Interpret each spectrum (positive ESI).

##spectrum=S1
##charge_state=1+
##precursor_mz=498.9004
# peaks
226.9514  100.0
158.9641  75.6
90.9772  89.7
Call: Likely salt cluster ion: C7H3O10F6Na6+. Confidence 0.96. Retention 10.0 min.

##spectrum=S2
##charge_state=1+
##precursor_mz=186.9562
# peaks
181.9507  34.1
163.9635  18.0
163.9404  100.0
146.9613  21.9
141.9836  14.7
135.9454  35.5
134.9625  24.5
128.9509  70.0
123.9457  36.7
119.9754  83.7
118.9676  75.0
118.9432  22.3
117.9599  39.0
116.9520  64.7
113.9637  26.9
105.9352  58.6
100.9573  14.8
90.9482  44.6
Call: Reads as inorganic or metal-containing ion. Confidence 0.80. Retention 4.0 min.

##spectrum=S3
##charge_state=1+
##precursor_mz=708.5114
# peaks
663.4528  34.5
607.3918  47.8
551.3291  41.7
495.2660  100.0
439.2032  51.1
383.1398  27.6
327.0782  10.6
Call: Formula candidates: C37H76NO7P2+ (88% of fragment height). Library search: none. Retention 10.5 min.

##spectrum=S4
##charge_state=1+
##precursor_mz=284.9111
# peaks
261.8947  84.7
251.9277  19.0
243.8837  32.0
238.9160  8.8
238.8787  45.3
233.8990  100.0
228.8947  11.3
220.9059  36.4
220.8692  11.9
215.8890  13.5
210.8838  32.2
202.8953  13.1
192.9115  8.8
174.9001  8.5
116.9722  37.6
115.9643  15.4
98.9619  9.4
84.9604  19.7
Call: Reads as inorganic or metal-containing ion. Confidence 0.80. Retention 14.1 min.

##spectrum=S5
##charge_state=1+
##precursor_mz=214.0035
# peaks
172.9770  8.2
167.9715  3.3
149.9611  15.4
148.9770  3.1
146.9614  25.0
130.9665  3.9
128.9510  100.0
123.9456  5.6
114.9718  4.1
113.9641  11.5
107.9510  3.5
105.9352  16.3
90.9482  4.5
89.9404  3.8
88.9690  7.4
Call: Reads as inorganic or metal-containing ion. Confidence 0.80. Retention 0.8 min.

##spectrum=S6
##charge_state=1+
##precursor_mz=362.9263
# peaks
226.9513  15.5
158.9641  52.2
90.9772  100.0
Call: Likely salt cluster ion: C5H5O10Na6+. Confidence 0.94. Retention 8.9 min.

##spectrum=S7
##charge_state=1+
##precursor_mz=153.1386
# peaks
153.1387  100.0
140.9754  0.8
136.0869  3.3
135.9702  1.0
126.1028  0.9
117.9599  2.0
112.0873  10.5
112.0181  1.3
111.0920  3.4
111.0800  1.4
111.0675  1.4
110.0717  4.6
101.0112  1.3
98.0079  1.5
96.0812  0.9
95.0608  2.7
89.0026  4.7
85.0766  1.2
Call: Ion formula probably C9H17N2+. This spectrum alone may not be enough to confirm it. Retention 9.7 min.

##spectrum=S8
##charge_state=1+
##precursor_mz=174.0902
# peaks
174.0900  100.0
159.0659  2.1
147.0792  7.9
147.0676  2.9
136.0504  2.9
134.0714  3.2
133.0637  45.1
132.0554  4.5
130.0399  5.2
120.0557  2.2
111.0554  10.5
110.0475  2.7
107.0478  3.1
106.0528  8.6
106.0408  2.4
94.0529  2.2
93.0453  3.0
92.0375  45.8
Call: Mass differences fit HCN to 147.0792. Fragments with one fitting formula: 134.0714 C7H8N3+, 130.0399 C7H4N3+. No formula scored well. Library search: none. Retention 10.2 min.

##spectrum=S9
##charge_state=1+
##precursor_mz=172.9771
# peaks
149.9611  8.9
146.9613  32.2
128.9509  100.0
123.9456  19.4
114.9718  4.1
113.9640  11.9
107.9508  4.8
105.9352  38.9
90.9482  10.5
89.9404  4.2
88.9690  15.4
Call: Reads as inorganic or metal-containing ion. Confidence 0.80. Retention 0.8 min.

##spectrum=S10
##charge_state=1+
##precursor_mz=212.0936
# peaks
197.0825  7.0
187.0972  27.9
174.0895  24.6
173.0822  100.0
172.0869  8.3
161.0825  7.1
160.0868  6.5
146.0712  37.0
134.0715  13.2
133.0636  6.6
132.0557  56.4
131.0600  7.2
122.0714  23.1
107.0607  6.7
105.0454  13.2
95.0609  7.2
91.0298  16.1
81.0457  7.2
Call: Fragments with one fitting formula: 134.0715 C7H8N3+, 132.0557 C7H6N3+, 122.0714 C6H8N3+, 107.0607 C6H7N2+, 105.0454 C6H5N2+, 95.0609 C5H7N2+, 91.0298 C5H3N2+. Formula candidates: C11H10N5+ (77% of fragment height). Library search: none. Retention 12.2 min.

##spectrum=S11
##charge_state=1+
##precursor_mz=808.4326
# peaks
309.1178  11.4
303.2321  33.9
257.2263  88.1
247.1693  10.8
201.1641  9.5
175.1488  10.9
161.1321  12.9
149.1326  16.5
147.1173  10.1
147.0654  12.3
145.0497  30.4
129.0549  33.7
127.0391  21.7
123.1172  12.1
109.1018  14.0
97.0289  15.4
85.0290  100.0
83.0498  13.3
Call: C38H66NO17+; most likely C38H62O17 as [M+NH4]+. No structure assigned. Confidence 0.76. Retention 4.1 min.
Peak assignments: m/z 83.0498 C5H7O+; m/z 85.0290 C4H5O2+; m/z 97.0289 C5H5O2+; m/z 109.1018 C8H13+; m/z 123.1172 C9H15+; m/z 127.0391 C6H7O3+; m/z 129.0549 C6H9O3+; m/z 145.0497 C6H9O4+; m/z 147.0654 C6H11O4+; m/z 147.1173 C11H15+; m/z 149.1326 C11H17+; m/z 175.1488 C13H19+; m/z 201.1641 C15H21+; m/z 247.1693 C16H23O2+; m/z 303.2321 C20H31O2+

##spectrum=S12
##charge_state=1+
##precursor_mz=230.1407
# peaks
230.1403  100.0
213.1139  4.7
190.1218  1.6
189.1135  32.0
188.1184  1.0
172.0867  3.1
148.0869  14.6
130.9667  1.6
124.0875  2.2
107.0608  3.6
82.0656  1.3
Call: Ion formula probably C12H16N5+. Confidence 0.70. Retention 14.0 min.
Peak assignments: m/z 82.0656 C5H8N+ (C7H8N4 lost); m/z 107.0608 C6H7N2+ (C6H9N3 lost); m/z 124.0875 C6H10N3+ (C6H6N2 lost); m/z 148.0869 C8H10N3+ (C4H6N2 lost); m/z 172.0867 C10H10N3+ (C2H6N2 lost); m/z 189.1135 C10H13N4+ (C2H3N lost); m/z 213.1139 C12H13N4+ (NH3 lost); m/z 230.1403 precursor

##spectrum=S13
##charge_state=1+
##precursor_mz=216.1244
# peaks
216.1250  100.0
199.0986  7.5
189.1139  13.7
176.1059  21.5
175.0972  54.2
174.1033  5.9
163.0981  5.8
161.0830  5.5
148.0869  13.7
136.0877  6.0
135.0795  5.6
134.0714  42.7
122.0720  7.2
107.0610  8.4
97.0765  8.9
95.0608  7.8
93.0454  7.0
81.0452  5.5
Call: Ion formula C11H14N5+; adduct and structure open. Confidence 1.00. Retention 13.8 min.
Peak assignments: m/z 81.0452 C4H5N2+ (C7H9N3 lost); m/z 93.0454 C5H5N2+ (C6H9N3 lost); m/z 95.0608 C5H7N2+ (C6H7N3 lost); m/z 97.0765 C5H9N2+ (C6H5N3 lost); m/z 107.0610 C6H7N2+ (C5H7N3 lost); m/z 122.0720 C6H8N3+ (C5H6N2 lost); m/z 134.0714 C7H8N3+ (C4H6N2 lost); m/z 135.0795 C7H9N3+•; m/z 136.0877 C7H10N3+ (C4H4N2 lost); m/z 148.0869 C8H10N3+ (C3H4N2 lost); m/z 161.0830 C8H9N4+ (C3H5N lost); m/z 163.0981 C8H11N4+ (C3H3N lost); m/z 174.1033 C10H12N3+ (CH2N2 lost); m/z 176.1059 C9H12N4+•; m/z 189.1139 C10H13N4+ (HCN lost); m/z 199.0986 C11H11N4+ (NH3 lost); m/z 216.1250 precursor

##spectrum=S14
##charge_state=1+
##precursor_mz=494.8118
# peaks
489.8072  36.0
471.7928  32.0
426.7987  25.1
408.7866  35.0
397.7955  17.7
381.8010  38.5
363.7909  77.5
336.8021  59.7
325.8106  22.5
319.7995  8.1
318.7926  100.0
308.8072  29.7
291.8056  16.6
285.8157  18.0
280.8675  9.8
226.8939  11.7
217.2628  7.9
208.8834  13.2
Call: Reads as inorganic or metal-containing ion. Confidence 0.80. Retention 11.7 min.

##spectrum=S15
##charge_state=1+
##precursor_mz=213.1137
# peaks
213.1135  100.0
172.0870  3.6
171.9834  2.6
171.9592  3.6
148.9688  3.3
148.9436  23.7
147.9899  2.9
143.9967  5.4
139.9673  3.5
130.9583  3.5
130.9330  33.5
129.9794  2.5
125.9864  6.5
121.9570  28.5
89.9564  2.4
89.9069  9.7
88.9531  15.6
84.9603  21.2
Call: Reads as inorganic or metal-containing ion. Confidence 0.80. Retention 14.1 min.

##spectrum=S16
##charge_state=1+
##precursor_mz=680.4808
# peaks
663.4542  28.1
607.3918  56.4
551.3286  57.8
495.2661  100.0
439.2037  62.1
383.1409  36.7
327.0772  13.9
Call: [M+NH4]+ of C42H63O4P, probably Tris(2,4-di-tert-butylphenyl)phosphate, CC(C)(C)c1ccc(OP(=O)(Oc2ccc(C(C)(C)C)cc2C(C)(C)C)Oc2ccc(C(C)(C)C)cc2C(C)(C)C)c(C(C)(C)C)c1. Confidence 0.84. Retention 10.5 min.
Peak assignments: m/z 383.1409 C22H24O4P+; m/z 439.2037 C26H32O4P+; m/z 495.2661 C30H40O4P+ (C12H27N lost); m/z 551.3286 C34H48O4P+ (C8H19N lost); m/z 607.3918 C38H56O4P+ (C4H11N lost); m/z 663.4542 C42H64O4P+ (NH3 lost)
Candidates for C42H63O4P [M+NH4]+, with the chance of each: Tris(2,4-di-tert-butylphenyl)phosphate, CC(C)(C)c1ccc(OP(=O)(Oc2ccc(C(C)(C)C)cc2C(C)(C)C)Oc2ccc(C(C)(C)C)cc2C(C)(C)C)c(C(C)(C)C)c1 84%; none of these 16%

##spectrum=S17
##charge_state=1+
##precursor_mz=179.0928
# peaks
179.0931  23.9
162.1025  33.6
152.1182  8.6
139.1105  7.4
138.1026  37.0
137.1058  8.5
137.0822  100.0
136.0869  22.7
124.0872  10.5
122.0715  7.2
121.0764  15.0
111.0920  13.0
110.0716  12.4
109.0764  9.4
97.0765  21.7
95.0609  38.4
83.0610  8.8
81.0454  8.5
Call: C8H11N4O+; most likely C8H10N4O as [M+H]+. No structure assigned. Confidence 0.86. Retention 11.7 min.
Peak assignments: m/z 81.0454 C4H5N2+ (C4H6N2O lost); m/z 83.0610 C4H7N2+ (C4H4N2O lost); m/z 95.0609 C5H7N2+ (C3H4N2O lost); m/z 97.0765 C5H9N2+ (C3H2N2O lost); m/z 109.0764 C6H9N2+ (C2H2N2O lost); m/z 110.0716 C5H8N3+ (C3H3NO lost); m/z 111.0920 C6H11N2+ (C2N2O lost); m/z 121.0764 C7H9N2+ (CH2N2O lost); m/z 122.0715 C6H8N3+ (C2H3NO lost); m/z 124.0872 C6H10N3+ (C2HNO lost); m/z 136.0869 C7H10N3+ (HNCO lost); m/z 137.0822 C6H9N4+ (C2H2O lost); m/z 179.0931 precursor

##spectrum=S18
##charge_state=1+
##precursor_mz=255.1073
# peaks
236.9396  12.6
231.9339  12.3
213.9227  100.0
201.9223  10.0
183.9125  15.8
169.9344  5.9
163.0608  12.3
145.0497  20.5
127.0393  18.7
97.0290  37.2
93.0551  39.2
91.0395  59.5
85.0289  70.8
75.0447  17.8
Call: C9H19O8+; most likely C9H18O8 as [M+H]+. No structure assigned. Confidence 0.94. Retention 0.6 min.
Peak assignments: m/z 75.0447 C3H7O2+ (C6H12O6 lost); m/z 85.0289 C4H5O2+ (C5H14O6 lost); m/z 91.0395 C3H7O3+ (C6H12O5 lost); m/z 93.0551 C3H9O3+ (C6H10O5 lost); m/z 97.0290 C5H5O2+ (C4H14O6 lost); m/z 127.0393 C6H7O3+ (C3H12O5 lost); m/z 145.0497 C6H9O4+ (C3H10O4 lost); m/z 163.0608 C6H11O5+ (C3H8O3 lost)
Candidates for C9H18O8 [M+H]+, with the chance of each: OCC(O)COC1OC(CO)C(O)C(O)C1O 52%; 2-(alpha-galactosyl)glycerol, OCC(CO)OC1OC(CO)C(O)C(O)C1O 23%; OCC(O)COC1(O)COC(C(O)CO)C1O 3%; none of these 22%

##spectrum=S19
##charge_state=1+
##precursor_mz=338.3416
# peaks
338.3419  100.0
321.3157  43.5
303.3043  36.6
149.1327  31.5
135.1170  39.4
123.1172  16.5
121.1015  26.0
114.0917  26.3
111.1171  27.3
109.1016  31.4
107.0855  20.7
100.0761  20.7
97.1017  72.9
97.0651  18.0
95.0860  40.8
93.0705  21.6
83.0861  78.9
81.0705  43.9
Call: C22H44NO+; most likely C22H43NO as [M+H]+. No structure assigned. Confidence 0.98. Retention 10.5 min.
Peak assignments: m/z 81.0705 C6H9+; m/z 83.0861 C6H11+; m/z 93.0705 C7H9+; m/z 95.0860 C7H11+; m/z 97.0651 C6H9O+; m/z 97.1017 C7H13+; m/z 100.0761 C5H10NO+; m/z 107.0855 C8H11+; m/z 109.1016 C8H13+; m/z 111.1171 C8H15+; m/z 114.0917 C6H12NO+; m/z 121.1015 C9H13+; m/z 123.1172 C9H15+; m/z 135.1170 C10H15+; m/z 149.1327 C11H17+ (C11H27NO lost); m/z 321.3157 C22H41O+ (NH3 lost); m/z 338.3419 precursor

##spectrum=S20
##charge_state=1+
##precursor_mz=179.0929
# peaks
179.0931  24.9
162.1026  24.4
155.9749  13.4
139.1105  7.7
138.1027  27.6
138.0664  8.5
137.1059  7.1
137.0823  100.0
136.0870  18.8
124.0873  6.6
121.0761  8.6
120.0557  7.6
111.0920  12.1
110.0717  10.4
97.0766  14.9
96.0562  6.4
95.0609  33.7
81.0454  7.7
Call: C8H11N4O+; most likely C8H10N4O as [M+H]+. No structure assigned. Confidence 0.80. Retention 13.8 min.
Peak assignments: m/z 81.0454 C4H5N2+ (C4H6N2O lost); m/z 95.0609 C5H7N2+ (C3H4N2O lost); m/z 96.0562 C4H6N3+ (C4H5NO lost); m/z 97.0766 C5H9N2+ (C3H2N2O lost); m/z 110.0717 C5H8N3+ (C3H3NO lost); m/z 111.0920 C6H11N2+ (C2N2O lost); m/z 120.0557 C6H6N3+ (C2H5NO lost); m/z 121.0761 C7H9N2+ (CH2N2O lost); m/z 124.0873 C6H10N3+ (C2HNO lost); m/z 136.0870 C7H10N3+ (HNCO lost); m/z 137.0823 C6H9N4+ (C2H2O lost); m/z 138.0664 C6H8N3O+ (C2H3N lost); m/z 179.0931 precursor

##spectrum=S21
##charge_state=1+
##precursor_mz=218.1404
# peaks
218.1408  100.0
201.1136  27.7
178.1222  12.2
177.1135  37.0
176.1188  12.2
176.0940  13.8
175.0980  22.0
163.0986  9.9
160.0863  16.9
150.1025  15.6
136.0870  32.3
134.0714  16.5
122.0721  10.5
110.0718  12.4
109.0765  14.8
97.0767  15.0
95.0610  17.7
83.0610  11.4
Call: Ion formula C11H16N5+; adduct and structure open. A better scan would help confirm this. Confidence 0.92. Retention 11.5 min.
Peak assignments: m/z 83.0610 C4H7N2+ (C7H9N3 lost); m/z 95.0610 C5H7N2+ (C6H9N3 lost); m/z 97.0767 C5H9N2+ (C6H7N3 lost); m/z 109.0765 C6H9N2+ (C5H7N3 lost); m/z 110.0718 C5H8N3+ (C6H8N2 lost); m/z 122.0721 C6H8N3+ (C5H8N2 lost); m/z 134.0714 C7H8N3+ (C4H8N2 lost); m/z 136.0870 C7H10N3+ (C4H6N2 lost); m/z 150.1025 C8H12N3+ (C3H4N2 lost); m/z 163.0986 C8H11N4+ (C3H5N lost); m/z 175.0980 C9H11N4+ (C2H5N lost); m/z 176.0940 C8H10N5+ (C3H6 lost); m/z 176.1188 C10H14N3+ (CH2N2 lost); m/z 178.1222 C9H14N4+•; m/z 201.1136 C11H13N4+ (NH3 lost); m/z 218.1408 precursor

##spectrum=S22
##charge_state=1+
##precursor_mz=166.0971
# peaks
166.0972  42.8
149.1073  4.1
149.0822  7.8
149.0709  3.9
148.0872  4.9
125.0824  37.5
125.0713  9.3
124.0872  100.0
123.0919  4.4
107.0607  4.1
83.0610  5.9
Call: C8H12N3O+; most likely C8H11N3O as [M+H]+. No structure assigned. Confidence 0.88. Retention 12.6 min.
Peak assignments: m/z 83.0610 C4H7N2+ (C4H5NO lost); m/z 107.0607 C6H7N2+ (C2H5NO lost); m/z 123.0919 C7H11N2+ (HNCO lost); m/z 124.0872 C6H10N3+ (C2H2O lost); m/z 125.0713 C6H9N2O+ (C2H3N lost); m/z 148.0872 C8H10N3+ (H2O lost); m/z 166.0972 precursor
Candidates for C8H11N3O [M+H]+, with the chance of each: N-(2,5-dimethylpyrimidin-4-yl)acetamide, CC(=O)Nc1nc(C)ncc1C (in silico) 9%; CC(=O)Nc1cnc(C)nc1C (in silico) 4%; CC(=O)Nc1nc(C)cnc1C (in silico) 4%; none of these 83%

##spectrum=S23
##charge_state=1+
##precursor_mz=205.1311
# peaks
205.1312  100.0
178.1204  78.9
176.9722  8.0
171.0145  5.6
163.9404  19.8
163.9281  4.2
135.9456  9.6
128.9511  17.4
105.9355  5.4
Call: Ion formula probably C10H18N2NaO+. Confidence 0.53. Retention 4.0 min.
Peak assignments: m/z 178.1204 C9H17NNaO+ (HCN lost); m/z 205.1312 precursor

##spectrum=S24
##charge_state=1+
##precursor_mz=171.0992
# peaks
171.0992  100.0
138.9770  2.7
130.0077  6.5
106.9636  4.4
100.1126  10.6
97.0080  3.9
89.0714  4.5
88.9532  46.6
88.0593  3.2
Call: No formula scored well. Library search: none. Retention 2.8 min.

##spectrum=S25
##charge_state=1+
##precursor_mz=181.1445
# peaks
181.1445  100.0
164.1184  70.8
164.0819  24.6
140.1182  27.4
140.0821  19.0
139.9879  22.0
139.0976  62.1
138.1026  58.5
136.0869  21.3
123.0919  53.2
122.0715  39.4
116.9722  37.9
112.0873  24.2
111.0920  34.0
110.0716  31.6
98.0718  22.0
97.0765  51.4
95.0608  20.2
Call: Ion formula probably C9H17N4+. Confidence 0.88. Retention 10.9 min.
Peak assignments: m/z 95.0608 C5H7N2+ (C4H10N2 lost); m/z 97.0765 C5H9N2+ (C4H8N2 lost); m/z 98.0718 C4H8N3+ (C5H9N lost); m/z 110.0716 C5H8N3+ (C4H9N lost); m/z 111.0920 C6H11N2+ (C3H6N2 lost); m/z 112.0873 C5H10N3+ (C4H7N lost); m/z 122.0715 C6H8N3+ (C3H9N lost); m/z 123.0919 C7H11N2+ (C2H6N2 lost); m/z 136.0869 C7H10N3+ (C2H7N lost); m/z 138.1026 C7H12N3+ (C2H5N lost); m/z 139.0976 C6H11N4+ (C3H6 lost); m/z 140.1182 C7H14N3+ (C2H3N lost); m/z 164.1184 C9H14N3+ (NH3 lost); m/z 181.1445 precursor

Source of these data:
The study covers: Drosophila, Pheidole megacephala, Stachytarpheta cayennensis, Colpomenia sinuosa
Instrument: Q Exactive
Preparation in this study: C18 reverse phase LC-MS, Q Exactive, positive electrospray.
Run details: method: C18 reverse phase, positive mode, Q Exactive; extract: methanol-water (7:3); latitude and longitude as deposited: 21.59 N, 157.96 W
Study: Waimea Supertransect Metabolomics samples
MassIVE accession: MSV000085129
